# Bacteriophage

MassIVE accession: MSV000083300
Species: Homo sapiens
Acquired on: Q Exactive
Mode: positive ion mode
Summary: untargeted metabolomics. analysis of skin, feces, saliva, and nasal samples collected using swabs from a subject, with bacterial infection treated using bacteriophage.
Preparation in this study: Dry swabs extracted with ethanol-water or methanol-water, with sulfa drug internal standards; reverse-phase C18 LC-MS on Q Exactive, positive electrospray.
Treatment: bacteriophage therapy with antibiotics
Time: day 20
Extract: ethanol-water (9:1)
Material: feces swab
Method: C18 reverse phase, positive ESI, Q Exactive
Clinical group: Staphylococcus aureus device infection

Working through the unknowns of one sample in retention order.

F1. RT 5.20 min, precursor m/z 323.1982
strong (>30%): 137.000 [C3H6O4P+ loss of C12H26O]
medium (5-30%): 211.073 [C7H16O5P+ loss of C8H16] 155.010 [C3H8O5P+ loss of C12H24] 267.135 [C11H24O5P+ loss of C4H8]
weak (<5%): 193.062 [C7H14O4P+ loss of C8H18O]
ID: Likely butyl 3-dibutoxyphosphorylpropanoate, CCCCOC(=O)CCP(=O)(OCCCC)OCCCC (C15H31O5P, [M+H]+).
Structure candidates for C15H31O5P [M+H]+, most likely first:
  butyl 3-dibutoxyphosphorylpropanoate, CCCCOC(=O)CCP(=O)(OCCCC)OCCCC, p=73%
  not listed, p=27%

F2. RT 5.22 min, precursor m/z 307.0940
strong (>30%): 163.075 [C10H11O2+ loss of C7H5NaO2] 307.094 [C17H16NaO4+ precursor] 105.034 [C7H5O+]
medium (5-30%): 95.086 [C7H11+] 81.070 [C6H9+] 109.101 123.081 [C8H11O+ loss of C9H5NaO3] 67.054 [C5H7+] 149.060 [C9H9O2+ loss of C8H7NaO2] 107.085 [C8H11+] 121.101 [C9H13+ loss of C8H3NaO4] 57.070 [C4H9+] 191.107 71.086 [C5H11+] 289.177 165.091 [C10H13O2+ loss of C7H3NaO2] 151.075 [C9H11O2+ loss of C8H5NaO2]
weak (<5%): 93.070 [C7H9+] 69.070 [C5H9+] 79.054 [C6H7+] 123.117 105.070 [C8H9+]
ID: C17H16NaO4+; most likely C17H16O4 as [M+Na]+. No structure assigned.
Structure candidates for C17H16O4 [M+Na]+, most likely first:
  CC(COC(=O)c1ccccc1)OC(=O)c1ccccc1, p=47%
  3-benzoyloxypropyl benzoate, O=C(OCCCOC(=O)c1ccccc1)c1ccccc1, p=14%
  not listed, p=39%

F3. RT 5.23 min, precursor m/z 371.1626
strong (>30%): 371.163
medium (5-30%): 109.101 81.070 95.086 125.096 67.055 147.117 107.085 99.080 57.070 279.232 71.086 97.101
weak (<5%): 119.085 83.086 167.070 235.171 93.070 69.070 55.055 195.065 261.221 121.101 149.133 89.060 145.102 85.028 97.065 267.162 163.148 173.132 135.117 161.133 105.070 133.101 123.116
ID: By mass alone: 173.132 C13H17+, 167.070 C9H11O3+, 163.148 C12H19+, 161.133 C12H17+, 149.133 C11H17+, 147.117 C11H15+, 145.102 C11H13+, 135.117 C10H15+, 133.101 C10H13+, 125.096 C8H13O+, 123.116 C9H15+, 121.101 C9H13+, 119.085 C9H11+, 109.101 C8H13+, 107.085 C8H11+, 105.070 C8H9+, 99.080 C6H11O+, 97.101 C7H13+, 97.065 C6H9O+, 95.086 C7H11+, 93.070 C7H9+, 89.060 C4H9O2+, 85.028 C4H5O2+, 83.086 C6H11+, 81.070 C6H9+, 71.086 C5H11+, 69.070 C5H9+, 67.055 C5H7+, 57.070 C4H9+, 55.055 C4H7+.

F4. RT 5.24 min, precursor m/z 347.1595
strong (>30%): 347.159 [C14H29NaO6P+ precursor] 291.097 [C10H21NaO6P+ loss of C4H8] 235.034 [C6H13NaO6P+ loss of C8H16]
medium (5-30%): 155.068 [C6H12NaO3+ loss of C8H17O3P] 329.247 95.086 [C7H11+] 81.070 [C6H9+] 107.085 [C8H11+]
weak (<5%): 69.070 [C5H9+] 133.101 [C10H13+] 119.085 [C9H11+] 93.070 [C7H9+] 109.101 [C8H13+] 145.101 [C11H13+] 203.180 121.101 [C9H13+] 173.132 [C13H17+ loss of CH12NaO6P] 159.116 [C12H15+ loss of C2H14NaO6P] 135.116 [C10H15+] 147.117 [C11H15+] 149.133 [C11H17+ loss of C3H12NaO6P] 109.065 [C7H9O+] 97.101 [C7H13+] 311.237 91.908 193.122 [C12H17O2+ loss of C2H12NaO4P] 85.065 [C5H9O+] 105.033 [C7H5O+] 175.148 [C13H19+ loss of CH10NaO6P] 67.054 [C5H7+] 105.070 [C8H9+] 111.080 [C7H11O+] 160.961 [C2H3NaO5P+ loss of C12H26O] 329.212 57.070 [C4H9+]
ID: C14H29NaO6P+; most likely C14H29O6P as [M+Na]+. No structure assigned. Another ion of the same compound would help confirm this.

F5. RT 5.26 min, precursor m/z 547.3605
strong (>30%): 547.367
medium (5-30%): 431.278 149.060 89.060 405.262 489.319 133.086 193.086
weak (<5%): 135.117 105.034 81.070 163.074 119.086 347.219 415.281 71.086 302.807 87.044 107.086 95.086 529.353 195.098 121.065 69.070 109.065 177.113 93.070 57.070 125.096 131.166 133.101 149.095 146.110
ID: By mass alone: 135.117 C10H15+, 133.101 C10H13+, 133.086 C6H13O3+, 125.096 C8H13O+, 121.065 C8H9O+, 119.086 C9H11+, 109.065 C7H9O+, 107.086 C8H11+, 95.086 C7H11+, 93.070 C7H9+, 89.060 C4H9O2+, 87.044 C4H7O2+, 81.070 C6H9+, 69.070 C5H9+, 57.070 C4H9+. Ranked ion formulas (unconfirmed): C30H52NaO7+, score 0.39.

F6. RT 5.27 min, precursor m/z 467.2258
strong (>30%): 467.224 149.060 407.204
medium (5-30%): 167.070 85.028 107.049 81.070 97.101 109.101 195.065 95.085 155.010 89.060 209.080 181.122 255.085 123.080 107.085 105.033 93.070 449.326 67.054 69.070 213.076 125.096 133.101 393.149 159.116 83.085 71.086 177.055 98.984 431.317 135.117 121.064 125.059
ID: Losses from the precursor: C2H4O2 to 407.204. By mass alone: 159.116 C12H15+, 135.117 C10H15+, 125.096 C8H13O+, 125.059 C7H9O2+, 123.080 C8H11O+, 109.101 C8H13+, 107.085 C8H11+, 107.049 C7H7O+, 97.101 C7H13+, 95.085 C7H11+, 93.070 C7H9+, 89.060 C4H9O2+, 85.028 C4H5O2+, 83.085 C6H11+, 81.070 C6H9+, 71.086 C5H11+, 69.070 C5H9+, 67.054 C5H7+.

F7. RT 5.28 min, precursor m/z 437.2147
strong (>30%): 437.215 [C21H34NaO8+ precursor]
medium (5-30%): 89.060 [C4H9O2+] 95.086 [C7H11+] 81.070 [C6H9+] 85.101 [C6H13+] 109.101 [C8H13+] 107.085 [C8H11+] 71.086 [C5H11+] 93.070 [C7H9+] 57.070 [C4H9+] 67.055 [C5H7+] 133.086 [C6H13O3+] 165.091 [C10H13O2+] 135.117 [C10H15+] 69.070 [C5H9+] 83.086 [C6H11+] 121.101 [C9H13+] 227.128 [C12H19O4+] 163.112 [C11H15O+] 145.101 [C11H13+] 133.101 [C10H13+] 149.133 [C11H17+] 97.101 [C7H13+] 105.070 [C8H9+] 127.111 [C8H15O+] 263.089 [C12H16NaO5+ loss of C9H18O3] 55.055 [C4H7+]
weak (<5%): 180.990 91.054 [C7H7+] 381.151 [C17H26NaO8+ loss of C4H8] 95.049 [C6H7O+] 147.116 [C11H15+] 99.080 [C6H11O+] 119.085 [C9H11+] 125.096 [C8H13O+] 123.117 [C9H15+]
ID: Tentative composition C21H34NaO8+. A better scan would help confirm this.

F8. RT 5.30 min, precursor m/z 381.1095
strong (>30%): 155.070 [C8H11O3+] 99.044 [C5H7O2+]
medium (5-30%): 109.101 [C8H13+] 125.096 [C8H13O+] 95.049 [C6H7O+] 81.070 [C6H9+] 195.005 [C7H8KO4+ loss of C13H14O] 107.086 [C8H11+] 137.000 [C5H6KO2+] 97.101 [C7H13+] 95.086 [C7H11+] 85.029 [C4H5O2+] 176.995 [C7H6KO3+] 67.055 [C5H7+] 147.117 [C11H15+] 57.070 [C4H9+] 125.060 [C7H9O2+] 99.080 [C6H11O+] 159.117 [C12H15+] 75.044 [C3H7O2+] 71.086 [C5H11+] 145.101 [C11H13+] 251.068 [C11H16KO4+ loss of C9H6O] 69.070 [C5H9+] 83.086 [C6H11+] 340.159 93.070 [C7H9+] 135.117 [C10H15+] 141.055 [C7H9O3+] 189.112 [C9H17O4+ loss of C11H5KO] 153.091 [C9H13O2+] 127.076 [C7H11O2+] 111.044 [C6H7O2+] 71.050 [C4H7O+] 109.028 [C6H5O2+] 133.101 [C10H13+]
ID: Tentatively Di(propylene glycol) dibenzoate, CC(COCC(C)OC(=O)c1ccccc1)OC(=O)c1ccccc1 or a related isomer (C20H22O5, [M+K]+). Another ion of the same compound would help confirm this.

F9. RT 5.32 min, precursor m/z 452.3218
strong (>30%): 163.133 [C8H19O3+ (*OCCOCCOCCCC)] 155.070 [C8H11O3+] 89.060 [C4H9O2+] 145.122 [C8H17O2+ (*CCOCCOCCCC)] 317.196 217.107 [C10H17O5+]
medium (5-30%): 255.159 107.070 [C4H11O3+] 157.086 [C8H13O3+] 101.096 [C6H13O+ (*CCOCCCC)] 173.081 [C8H13O4+] 57.070 [C4H9+ (*CCCC)] 111.044 [C6H7O2+] 273.170 261.133
weak (<5%): 55.055 [C4H7+] 83.086 [C6H11+]
ID: Likely Bis[2-(2-butoxyethoxy)ethyl] hexandioate, CCCCOCCOCCOC(=O)CCCCC(=O)OCCOCCOCCCC (C22H42O8, [M+NH4]+).
Structure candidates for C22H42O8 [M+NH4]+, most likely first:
  Bis[2-(2-butoxyethoxy)ethyl] hexandioate, CCCCOCCOCCOC(=O)CCCCC(=O)OCCOCCOCCCC, p=71%
  bis[2-(2-butoxyethoxy)ethyl] 2-propylpropanedioate, CCCCOCCOCCOC(=O)C(CCC)C(=O)OCCOCCOCCCC, p=3%
  not listed, p=26%

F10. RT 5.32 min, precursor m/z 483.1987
strong (>30%): 483.199 [C25H32NaO8+ precursor]
medium (5-30%): 227.200 [C14H27O2+] 233.078 [C11H14NaO4+] 89.060 [C4H9O2+] 228.204 71.086 [C5H11+]
weak (<5%): 109.101 [C8H13+] 95.086 [C7H11+] 133.086 [C6H13O3+] 57.070 [C4H9+] 273.110 [C14H18NaO4+] 81.070 [C6H9+] 97.101 [C7H13+] 107.085 [C8H11+] 125.096 [C8H13O+] 83.086 [C6H11+] 85.101 [C6H13+] 87.044 [C4H7O2+] 123.117 [C9H15+] 133.101 [C10H13+] 99.044 [C5H7O2+] 67.054 [C5H7+] 69.070 [C5H9+] 121.101 [C9H13+] 163.075 [C10H11O2+] 105.033 [C7H5O+] 189.112 [C9H17O4+] 93.070 [C7H9+] 123.081 [C8H11O+] 59.049 [C3H7O+] 72.089 119.086 [C9H11+] 167.106 [C10H15O2+] 105.070 [C8H9+] 177.112 [C8H17O4+] 201.770
ID: C25H32NaO8+; most likely C25H32O8 as [M+Na]+. No structure assigned.

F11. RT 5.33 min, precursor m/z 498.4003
strong (>30%): 89.060 [C4H9O2+] 133.086 [C6H13O3+] 57.070 [C4H9+] 85.101 [C6H13+] 71.086 [C5H11+]
medium (5-30%): 177.112 [C8H17O4+] 481.373 [C25H53O8+ loss of NH3] 327.201 [C14H31O8+ loss of C11H25N] 97.101 [C7H13+] 99.117 [C7H15+] 87.044 [C4H7O2+] 83.086 [C6H11+] 117.091 [C6H13O2+] 287.259
weak (<5%): 73.065 [C4H9O+] 155.179 [C11H23+] 221.139 [C10H21O5+]
ID: Tentatively CCCCCCCCCCCOCCOCCOCCOCCOCCOCCOCCO or a related isomer (C25H52O8, [M+NH4]+).
Structure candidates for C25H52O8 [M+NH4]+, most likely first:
  CCCCCCCCCCOCC(C)OCCOCCOCCOCCOCCOCCO, p=30%
  CCCCCCCCCCCOCCOCCOCCOCCOCCOCCOCCO, p=12%
  not listed, p=58%

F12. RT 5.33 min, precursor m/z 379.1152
strong (>30%): 163.075 [C10H11O2+] 105.034 [C7H5O+]
medium (5-30%): 379.115 [C20H20NaO6+ precursor]
ID: C20H20NaO6+; most likely C20H20O6 as [M+Na]+. No structure assigned.
Structure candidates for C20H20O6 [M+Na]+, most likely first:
  CC(COC(=O)C(C)OC(=O)c1ccccc1)OC(=O)c1ccccc1 (in silico), p=6%
  CC(COC(=O)c1ccccc1)OC(=O)C(C)OC(=O)c1ccccc1 (in silico), p=4%
  not listed, p=90%

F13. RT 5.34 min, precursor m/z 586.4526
strong (>30%): 89.060 [C4H9O2+] 133.086 [C6H13O3+] 57.070 [C4H9+] 85.101 [C6H13+] 71.086 [C5H11+]
medium (5-30%): 177.112 [C8H17O4+] 87.044 [C4H7O2+] 97.101 [C7H13+] 99.117 [C7H15+] 73.065 [C4H9O+] 117.091 [C6H13O2+]
weak (<5%): 83.086 [C6H11+] 149.060 [C9H9O2+] 155.179 [C11H23+]
ID: Tentatively CCCCCCCCCCCOCCOCCOCCOCCOCCOCCOCCOCCOCCO or a related isomer (C29H60O10, [M+NH4]+).
Structure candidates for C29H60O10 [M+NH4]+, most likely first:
  CCCCCCCCCCCOCCOCCOCCOCCOCCOCCOCCOCCOCCO, p=61%
  not listed, p=39%

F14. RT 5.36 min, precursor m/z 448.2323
strong (>30%): 163.075 [C10H11O2+] 149.060 [C9H9O2+] 105.033 [C7H5O+]
medium (5-30%): 402.169
ID: C24H34NO7+; most likely C24H30O7 as [M+NH4]+. No structure assigned. Likely class: Benzene and substituted derivatives.

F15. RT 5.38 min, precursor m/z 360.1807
strong (>30%): 163.075 [C10H11O2+ loss of C10H15NO3] 105.034 [C7H5O+]
medium (5-30%): 342.301 342.178 60.045 [C2H6NO+] 282.279 197.013 264.268 319.226 215.022 265.252 69.070 [C5H9+] 95.085 [C7H11+] 198.015 109.101 [C8H13+] 81.070 [C6H9+] 314.246
weak (<5%): 295.084 97.101 [C7H13+] 87.092 106.038 67.054 [C5H7+] 91.959
ID: Tentative composition C20H26NO5+.
Structure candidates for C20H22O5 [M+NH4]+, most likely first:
  Di(propylene glycol) dibenzoate, CC(COCC(C)OC(=O)c1ccccc1)OC(=O)c1ccccc1, p=14%
  2-(2-benzoyloxypropoxy)propyl benzoate, CC(COC(=O)c1ccccc1)OCC(C)OC(=O)c1ccccc1, p=4%
  not listed, p=82%

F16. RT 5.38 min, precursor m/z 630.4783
strong (>30%): 89.060 [C4H9O2+] 133.086 [C6H13O3+] 71.086 [C5H11+] 57.070 [C4H9+] 85.101 [C6H13+]
medium (5-30%): 177.112 [C8H17O4+] 87.044 [C4H7O2+] 73.065 [C4H9O+] 117.091 [C6H13O2+] 99.117 [C7H15+] 287.259 [C17H35O3+]
weak (<5%): 97.102 [C7H13+] 155.180 [C11H23+] 243.231 [C15H31O2+] 221.138 [C10H21O5+]
ID: Tentatively CCCCCCCCCCCOCCOCCOCCOCCOCCOCCOCCOCCOCCOCCO or a related isomer (C31H64O11, [M+NH4]+). Likely class: Organooxygen compounds.
Structure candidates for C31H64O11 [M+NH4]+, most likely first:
  CCCCCCCCCCCOCCOCCOCCOCCOCCOCCOCCOCCOCCOCCO, p=61%
  not listed, p=39%
